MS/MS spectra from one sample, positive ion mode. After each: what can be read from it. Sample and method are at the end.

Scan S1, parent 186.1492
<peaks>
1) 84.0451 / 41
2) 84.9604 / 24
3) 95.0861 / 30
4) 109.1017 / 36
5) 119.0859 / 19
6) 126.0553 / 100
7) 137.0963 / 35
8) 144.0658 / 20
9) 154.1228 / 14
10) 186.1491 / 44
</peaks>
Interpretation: Ion formula probably C10H20NO2+. (p = 0.88). tR 293 s.
Peak formulas, by exact mass: m/z 84.0451 C4H6NO+ (loss of C6H14O); m/z 95.0861 C7H11+ (loss of C3H9NO2); m/z 109.1017 C8H13+ (loss of C2H7NO2); m/z 119.0859 C9H11+ (loss of CH9NO2); m/z 137.0963 C9H13O+ (loss of CH7NO); m/z 154.1228 C9H16NO+ (loss of CH4O); m/z 186.1491 C10H20NO2+ (precursor)
Candidates for C10H19NO2 [M+H]+, with the chance of each: methyl 2-[1-(aminomethyl)cyclohexyl]acetate, COC(=O)CC1(CN)CCCCC1 0.39; Atagabalin, CC1CC(CN)(CC(=O)O)CC1C 0.19; other 0.42

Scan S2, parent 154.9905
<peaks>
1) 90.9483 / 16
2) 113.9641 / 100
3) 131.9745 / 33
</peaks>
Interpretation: Reads as inorganic or metal-containing ion. (p = 0.80). tR 294 s.

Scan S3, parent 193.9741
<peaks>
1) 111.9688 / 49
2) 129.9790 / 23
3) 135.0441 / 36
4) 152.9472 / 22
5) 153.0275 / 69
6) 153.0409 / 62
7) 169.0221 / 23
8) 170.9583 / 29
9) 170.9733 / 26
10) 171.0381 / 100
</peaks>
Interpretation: Formula: undetermined. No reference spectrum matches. tR 296 s.

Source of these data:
Organism: Mus musculus
Mass spectrometer: Q Exactive
Study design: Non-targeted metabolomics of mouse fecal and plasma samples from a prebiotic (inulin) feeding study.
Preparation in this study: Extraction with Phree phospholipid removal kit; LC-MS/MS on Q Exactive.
Sample metadata: extract: Phree phospholipid removal kit; treatment: inulin prebiotic; material: plasma
Project: Plasma and Fecal Samples
MassIVE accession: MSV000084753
